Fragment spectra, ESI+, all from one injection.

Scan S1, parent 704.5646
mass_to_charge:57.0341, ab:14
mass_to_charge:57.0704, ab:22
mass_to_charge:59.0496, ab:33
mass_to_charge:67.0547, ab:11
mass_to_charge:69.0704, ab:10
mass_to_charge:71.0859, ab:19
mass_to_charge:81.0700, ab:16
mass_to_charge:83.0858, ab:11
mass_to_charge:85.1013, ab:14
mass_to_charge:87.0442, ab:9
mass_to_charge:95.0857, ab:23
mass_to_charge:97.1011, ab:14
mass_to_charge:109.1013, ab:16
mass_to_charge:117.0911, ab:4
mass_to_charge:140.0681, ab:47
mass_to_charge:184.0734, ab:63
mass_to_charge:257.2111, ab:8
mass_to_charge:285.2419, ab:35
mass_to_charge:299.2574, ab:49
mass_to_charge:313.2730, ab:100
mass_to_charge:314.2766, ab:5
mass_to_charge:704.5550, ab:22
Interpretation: Fragments with one fitting formula: 109.1013 C8H13+, 97.1011 C7H13+, 95.0857 C7H11+, 87.0442 C4H7O2+, 85.1013 C6H13+, 83.0858 C6H11+, 81.0700 C6H9+, 71.0859 C5H11+, 69.0704 C5H9+, 67.0547 C5H7+, 59.0496 C3H7O+, 57.0704 C4H9+, 57.0341 C3H5O+. tR 447 s.

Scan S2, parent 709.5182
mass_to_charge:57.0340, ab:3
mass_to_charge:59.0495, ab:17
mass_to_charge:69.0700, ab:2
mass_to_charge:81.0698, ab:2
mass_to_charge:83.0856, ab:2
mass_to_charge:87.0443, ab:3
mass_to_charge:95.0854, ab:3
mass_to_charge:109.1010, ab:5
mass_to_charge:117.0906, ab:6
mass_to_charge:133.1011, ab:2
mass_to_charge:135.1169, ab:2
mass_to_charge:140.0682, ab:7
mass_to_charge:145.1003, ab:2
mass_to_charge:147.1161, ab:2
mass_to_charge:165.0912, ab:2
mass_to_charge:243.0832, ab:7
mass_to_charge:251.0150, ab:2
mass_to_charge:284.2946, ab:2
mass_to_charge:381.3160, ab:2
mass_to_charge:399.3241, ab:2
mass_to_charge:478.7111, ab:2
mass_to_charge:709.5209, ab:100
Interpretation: Fragments with one fitting formula: 109.1010 C8H13+, 95.0854 C7H11+, 87.0443 C4H7O2+, 83.0856 C6H11+, 81.0698 C6H9+, 69.0700 C5H9+, 59.0495 C3H7O+, 57.0340 C3H5O+. tR 448 s.

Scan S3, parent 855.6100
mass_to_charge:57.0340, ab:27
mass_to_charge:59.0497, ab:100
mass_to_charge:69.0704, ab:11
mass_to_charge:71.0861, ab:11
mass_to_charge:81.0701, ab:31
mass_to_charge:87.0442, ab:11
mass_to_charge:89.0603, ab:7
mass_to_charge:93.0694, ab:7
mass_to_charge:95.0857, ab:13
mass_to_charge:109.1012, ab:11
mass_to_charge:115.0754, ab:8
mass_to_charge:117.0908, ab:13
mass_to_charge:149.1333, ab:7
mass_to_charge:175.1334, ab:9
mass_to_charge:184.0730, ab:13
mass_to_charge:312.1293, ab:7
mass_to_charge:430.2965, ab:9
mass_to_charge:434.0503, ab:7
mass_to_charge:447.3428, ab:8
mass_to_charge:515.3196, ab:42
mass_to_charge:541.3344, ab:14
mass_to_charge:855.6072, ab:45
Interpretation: Fragments with one fitting formula: 149.1333 C11H17+, 109.1012 C8H13+, 95.0857 C7H11+, 93.0694 C7H9+, 89.0603 C4H9O2+, 87.0442 C4H7O2+, 81.0701 C6H9+, 71.0861 C5H11+, 69.0704 C5H9+, 59.0497 C3H7O+, 57.0340 C3H5O+. tR 450 s.

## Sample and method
Species: Homo sapiens
Mass spectrometer: Q Exactive
Study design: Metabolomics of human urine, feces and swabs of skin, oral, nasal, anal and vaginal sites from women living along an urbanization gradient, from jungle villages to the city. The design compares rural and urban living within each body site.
Method: C18 positive ESI, Q Exactive
Clinical group: healthy
Extract: ethanol-water (9:1)
Material: feces
Title: Amerindians UrbanizationGradient
